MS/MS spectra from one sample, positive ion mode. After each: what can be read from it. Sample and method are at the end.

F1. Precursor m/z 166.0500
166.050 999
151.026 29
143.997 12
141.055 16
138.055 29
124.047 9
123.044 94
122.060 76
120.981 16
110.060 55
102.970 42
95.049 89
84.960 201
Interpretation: Neutral losses: CO to 138.055, HNCO to 123.044, CO2 to 122.060. Peaks explained: 123.044 C7H7O2+, 122.060 C7H8NO+, 95.049 C6H7O+. Ion formula C8H8NO3+; adduct and structure open. tR 1.6 min.

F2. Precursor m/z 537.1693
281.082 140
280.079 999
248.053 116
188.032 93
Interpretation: Fragments: 280.079 C11H15NNaO6+, 248.053 C10H11NNaO5+, 188.032 C8H7NNaO3+. Tentative composition C22H30N2NaO12+. tR 1.6 min.

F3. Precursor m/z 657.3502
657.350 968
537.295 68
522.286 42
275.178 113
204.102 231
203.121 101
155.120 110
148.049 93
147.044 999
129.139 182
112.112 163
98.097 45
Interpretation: Assigned ions: 204.102 C12H14NO2+, 147.044 C9H7O2+. Tentative composition C34H49N4O9+. tR 1.6 min.
Candidates for C34H48N4O9 [M+H]+, with the chance of each: O=C1CC(c2ccc(O)cc2)NCCCNCCCCN(C(=O)C=Cc2ccc(OC3OC(CO)C(O)C(O)C3O)cc2)CCCN1 (in silico) (0.11); O=C1CC(c2ccc(OC3OC(CO)C(O)C(O)C3O)cc2)NCCCNCCCCN(C(=O)C=Cc2ccc(O)cc2)CCCN1 (in silico) (0.03); something else (0.86)

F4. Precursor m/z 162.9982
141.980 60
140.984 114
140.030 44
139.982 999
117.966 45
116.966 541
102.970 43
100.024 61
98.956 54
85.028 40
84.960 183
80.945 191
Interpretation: Likely inorganic or metal-containing ion. tR 1.6 min.

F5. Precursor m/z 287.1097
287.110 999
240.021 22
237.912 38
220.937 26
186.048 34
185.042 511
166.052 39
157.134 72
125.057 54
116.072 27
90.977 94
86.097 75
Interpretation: Neutral losses: C6H10O5 to 125.057. Low-mass fragments fit 86.097 C5H12N+. Formula: undetermined. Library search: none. tR 1.6 min.

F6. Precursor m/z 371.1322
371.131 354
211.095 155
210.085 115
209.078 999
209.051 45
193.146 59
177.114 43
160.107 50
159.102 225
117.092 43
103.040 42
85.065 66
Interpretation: Neutral losses: C6H10O5 to 209.078. Tentative composition C15H24NaO9+. Another ion of the same compound would help confirm this. tR 1.6 min.

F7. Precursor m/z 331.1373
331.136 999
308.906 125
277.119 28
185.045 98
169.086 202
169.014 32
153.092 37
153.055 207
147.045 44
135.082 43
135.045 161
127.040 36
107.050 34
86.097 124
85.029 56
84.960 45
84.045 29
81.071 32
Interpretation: Low-mass fragments fit 153.055 C8H9O3+, 127.040 C6H7O3+, 107.050 C7H7O+, 86.097 C5H12N+, 85.029 C4H5O2+. Formula: undetermined. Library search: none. tR 1.7 min.

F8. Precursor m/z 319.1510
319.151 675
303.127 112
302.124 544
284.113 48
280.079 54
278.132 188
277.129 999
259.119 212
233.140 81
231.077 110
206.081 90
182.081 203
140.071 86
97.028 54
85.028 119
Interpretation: Neutral losses: NH3 to 302.124. Fragments: 302.124 C14H16N5O3+, 277.129 C13H17N4O3+. Tentative composition C14H19N6O3+. tR 1.7 min.

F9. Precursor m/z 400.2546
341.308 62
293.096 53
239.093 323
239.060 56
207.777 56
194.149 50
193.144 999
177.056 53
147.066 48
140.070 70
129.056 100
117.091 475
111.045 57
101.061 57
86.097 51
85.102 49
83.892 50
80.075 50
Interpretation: Low-mass fragments fit 117.091 C6H13O2+, 86.097 C5H12N+. Formula: undetermined. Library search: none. tR 1.7 min.

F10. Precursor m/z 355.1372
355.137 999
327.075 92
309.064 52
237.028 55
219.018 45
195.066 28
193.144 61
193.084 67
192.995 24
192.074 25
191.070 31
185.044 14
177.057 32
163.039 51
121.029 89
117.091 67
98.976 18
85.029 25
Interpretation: Likely calcium adduct ion: CaC15H27N2O3S+. tR 1.7 min.

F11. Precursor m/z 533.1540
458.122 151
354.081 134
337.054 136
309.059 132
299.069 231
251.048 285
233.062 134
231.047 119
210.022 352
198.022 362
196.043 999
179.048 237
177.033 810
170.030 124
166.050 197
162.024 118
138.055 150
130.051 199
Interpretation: Neutral losses: C2H5NO2 to 458.122. Peaks explained: 299.069 C12H15N2O5S+, 210.022 C9H8NO3S+, 198.022 C8H8NO3S+, 196.043 C9H10NO2S+. C20H29N4O11S+; most likely C20H28N4O11S as [M+H]+. No structure assigned. tR 1.7 min.

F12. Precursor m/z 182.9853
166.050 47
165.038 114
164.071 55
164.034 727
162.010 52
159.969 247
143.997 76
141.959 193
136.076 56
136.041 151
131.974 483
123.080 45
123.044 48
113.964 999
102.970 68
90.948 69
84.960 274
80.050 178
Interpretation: Likely inorganic or metal-containing ion. tR 1.7 min.

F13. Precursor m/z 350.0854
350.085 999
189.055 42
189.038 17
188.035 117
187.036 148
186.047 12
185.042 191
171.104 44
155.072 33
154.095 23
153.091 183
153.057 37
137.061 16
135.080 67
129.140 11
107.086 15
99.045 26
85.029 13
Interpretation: C14H17NNaO8+; most likely C14H17NO8 as [M+Na]+. No structure assigned. A better scan would help confirm this. tR 1.7 min.

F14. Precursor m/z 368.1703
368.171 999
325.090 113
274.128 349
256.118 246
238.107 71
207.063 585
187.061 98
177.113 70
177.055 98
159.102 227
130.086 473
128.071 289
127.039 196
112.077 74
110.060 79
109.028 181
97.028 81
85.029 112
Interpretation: Tentative composition C18H26NO7+. A better scan would help confirm this. tR 1.7 min.

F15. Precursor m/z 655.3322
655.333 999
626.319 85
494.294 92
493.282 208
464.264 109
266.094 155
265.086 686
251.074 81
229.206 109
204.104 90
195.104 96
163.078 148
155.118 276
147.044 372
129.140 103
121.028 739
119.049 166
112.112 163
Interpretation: Neutral losses: C6H10O5 to 493.282. Tentative composition C34H47N4O9+. A better scan would help confirm this. tR 1.7 min.

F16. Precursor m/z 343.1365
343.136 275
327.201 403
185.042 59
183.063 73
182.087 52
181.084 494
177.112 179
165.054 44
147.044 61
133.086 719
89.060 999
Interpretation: Neutral losses: C6H10O5 to 181.084. Low-mass fragments fit 89.060 C4H9O2+. Ranked ion formulas (unconfirmed): C14H24NaO8+ (75% of fragment height). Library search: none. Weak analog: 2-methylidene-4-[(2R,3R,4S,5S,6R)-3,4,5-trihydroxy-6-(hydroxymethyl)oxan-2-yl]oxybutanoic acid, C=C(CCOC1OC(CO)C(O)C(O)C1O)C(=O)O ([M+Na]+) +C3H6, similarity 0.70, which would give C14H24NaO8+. tR 1.8 min.

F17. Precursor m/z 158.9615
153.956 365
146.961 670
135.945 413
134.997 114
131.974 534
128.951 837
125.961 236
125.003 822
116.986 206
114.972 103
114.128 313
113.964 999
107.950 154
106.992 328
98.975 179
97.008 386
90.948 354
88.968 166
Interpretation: Likely inorganic or metal-containing ion. tR 1.8 min.

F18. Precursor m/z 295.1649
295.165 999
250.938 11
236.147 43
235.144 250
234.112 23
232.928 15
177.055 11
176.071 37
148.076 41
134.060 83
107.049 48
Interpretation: Neutral losses: C2H4O2 to 235.144. [M+H]+ of C15H22N2O4; a weak lead is H-Tyr-Leu-OH, CC(C)CC(NC(=O)C(N)Cc1ccc(O)cc1)C(=O)O or something close to it. Class: Carboxylic acids and derivatives. A better scan would help confirm this. tR 1.8 min.
Candidates for C15H22N2O4 [M+H]+, with the chance of each: H-Tyr-Leu-OH, CC(C)CC(NC(=O)C(N)Cc1ccc(O)cc1)C(=O)O (0.05); H-Tyr-Ile-OH, CCC(C)C(NC(=O)C(N)Cc1ccc(O)cc1)C(=O)O (0.05); CCCCC(NC(=O)C(N)Cc1ccc(O)cc1)C(=O)O (0.03); something else (0.87)

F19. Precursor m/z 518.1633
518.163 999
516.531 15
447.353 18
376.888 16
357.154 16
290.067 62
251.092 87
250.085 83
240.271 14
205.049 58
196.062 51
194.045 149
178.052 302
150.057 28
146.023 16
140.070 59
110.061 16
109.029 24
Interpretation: Tentative composition C23H29NNaO11+. Another ion of the same compound would help confirm this. tR 1.8 min.

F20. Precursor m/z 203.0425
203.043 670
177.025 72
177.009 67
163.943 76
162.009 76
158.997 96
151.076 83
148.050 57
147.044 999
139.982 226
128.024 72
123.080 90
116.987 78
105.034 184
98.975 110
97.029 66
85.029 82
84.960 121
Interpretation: Ion formula C8H8N2NaO3+; adduct and structure open. Another ion of the same compound would help confirm this. Some main peaks are unassigned, so the spectrum may be mixed. tR 1.8 min.

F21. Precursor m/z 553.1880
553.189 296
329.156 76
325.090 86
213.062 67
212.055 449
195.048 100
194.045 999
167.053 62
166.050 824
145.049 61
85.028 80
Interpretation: Assigned ions: 329.156 C11H25N2O9+, 325.090 C10H17N2O10+, 212.055 C9H10NO5+, 194.045 C9H8NO4+, 166.050 C8H8NO3+, 85.028 C4H5O2+. [M+NH4]+ of C21H29NO15; a weak lead is DIBOA dihexose, COc1ccc2c(c1)OC(OC1OC(CO)C(O)C(OC3OC(CO)C(O)C(O)C3O)C1O)C(=O)N2O or something close to it. Class: Benzoxazines. tR 1.8 min.
Candidates for C21H29NO15 [M+NH4]+, with the chance of each: DIBOA dihexose, COc1ccc2c(c1)OC(OC1OC(CO)C(O)C(OC3OC(CO)C(O)C(O)C3O)C1O)C(=O)N2O (0.26); COc1ccc2c(c1)OC(OC1OC(CO)C(O)C(O)C1O)C(=O)N2OC1OC(CO)C(O)C(O)C1O (0.13); COc1ccc2c(c1)OC(OC1OC(COC3OC(CO)C(O)C(O)C3O)C(O)C(O)C1O)C(=O)N2O (in silico) (0.05); COc1ccc2c(c1)OC(OC1OC(CO)C(OC3OC(CO)C(O)C(O)C3O)C(O)C1O)C(=O)N2O (in silico) (0.03); DIMBOA + O-Hex-Hex, COc1ccc2c(c1)OC(OC1OC(CO)C(O)C(O)C1OC1OC(CO)C(O)C(O)C1O)C(=O)N2O (in silico) (0.03); something else (0.50)

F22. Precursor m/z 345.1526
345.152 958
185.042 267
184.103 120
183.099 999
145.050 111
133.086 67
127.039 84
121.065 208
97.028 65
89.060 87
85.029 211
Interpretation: Neutral losses: C6H10O5 to 183.099. Assigned ions: 185.042 C6H10NaO5+, 183.099 C8H16NaO3+, 145.050 C6H9O4+, 121.065 C8H9O+, 89.060 C4H9O2+, 85.029 C4H5O2+. C14H26NaO8+; most likely C14H26O8 as [M+Na]+. No structure assigned. tR 1.8 min.

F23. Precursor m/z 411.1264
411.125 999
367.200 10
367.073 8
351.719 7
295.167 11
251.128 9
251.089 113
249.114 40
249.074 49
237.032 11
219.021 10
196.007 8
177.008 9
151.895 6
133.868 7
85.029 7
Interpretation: Neutral losses: C6H10O5 to 249.074. Tentative composition C17H24NaO10+. A better scan would help confirm this. tR 1.8 min.

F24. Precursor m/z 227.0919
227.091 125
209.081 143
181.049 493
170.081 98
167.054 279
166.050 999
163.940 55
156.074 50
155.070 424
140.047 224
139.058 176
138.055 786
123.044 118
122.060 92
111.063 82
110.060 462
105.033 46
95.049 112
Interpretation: Neutral losses: H2O to 209.081, C2H6O to 181.049, C5H8O4 to 95.049. Main product ions: 209.081 C11H13O4+, 181.049 C9H9O4+, 155.070 C8H11O3+. Tentative composition C11H15O5+. Some main peaks are unassigned, so the spectrum may be mixed. tR 1.8 min.

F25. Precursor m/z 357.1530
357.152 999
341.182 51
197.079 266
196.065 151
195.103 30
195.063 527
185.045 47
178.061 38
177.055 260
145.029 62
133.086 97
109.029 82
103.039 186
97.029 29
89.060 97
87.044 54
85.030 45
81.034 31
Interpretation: Low-mass fragments fit 109.029 C6H5O2+, 103.039 C4H7O3+, 97.029 C5H5O2+, 89.060 C4H9O2+, 87.044 C4H7O2+. Formula: undetermined. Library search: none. tR 1.9 min.

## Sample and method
Organism: Zea mays with Bacillus subtilis
Mass spectrometer: Q-Exactive
Preparation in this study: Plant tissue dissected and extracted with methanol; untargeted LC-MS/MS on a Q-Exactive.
Material: corn plant tissue
Extract: methanol
Treatment: Bacillus subtilis inoculation
Dataset: Corn-Bacillus Interaction V
MassIVE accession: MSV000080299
